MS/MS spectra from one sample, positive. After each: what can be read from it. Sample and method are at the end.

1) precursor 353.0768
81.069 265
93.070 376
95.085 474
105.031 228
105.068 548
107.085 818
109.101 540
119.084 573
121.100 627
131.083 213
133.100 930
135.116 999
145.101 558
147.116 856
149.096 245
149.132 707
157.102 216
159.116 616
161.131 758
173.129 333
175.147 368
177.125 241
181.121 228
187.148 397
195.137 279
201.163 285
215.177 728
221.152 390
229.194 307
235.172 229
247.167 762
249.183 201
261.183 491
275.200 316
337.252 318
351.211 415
Tentative composition C18H18KO5+. This scan alone may not settle the call. It comes off at 358 s.

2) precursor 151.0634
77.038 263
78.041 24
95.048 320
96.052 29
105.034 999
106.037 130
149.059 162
Tentative composition C6H7N4O+. This scan alone may not settle the call. Some main peaks are unassigned, so the spectrum may be mixed. It comes off at 360 s.

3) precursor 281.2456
67.055 177 C5H7+
69.070 216 C5H9+
79.054 112 C6H7+
81.070 597 C6H9+
83.084 272 C6H11+
91.053 206 C7H7+
93.069 317 C7H9+
95.084 999 C7H11+
97.064 89 C6H9O+
97.100 247 C7H13+
105.034 307
105.068 288 C8H9+
107.084 285 C8H11+
109.065 103 C7H9O+
109.100 454 C8H13+
111.079 108 C7H11O+
119.084 437 C9H11+
121.100 319 C9H13+
123.079 108 C8H11O+
123.117 307 C9H15+
133.100 491 C10H13+
135.116 260 C10H15+
137.093 119
147.116 372 C11H15+
149.057 151
149.131 190 C11H17+
151.111 105 C10H15O+
154.940 108
161.131 324
175.147 136
179.001 153
189.163 116
197.011 364
215.021 434
245.224 152 C18H29+ (loss of 2 H2O)
279.277 290
Tentative composition C18H33O2+. This scan alone may not settle the call. It comes off at 364 s.

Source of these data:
Source: Homo sapiens
MS platform: impact
Material: Stool
Method: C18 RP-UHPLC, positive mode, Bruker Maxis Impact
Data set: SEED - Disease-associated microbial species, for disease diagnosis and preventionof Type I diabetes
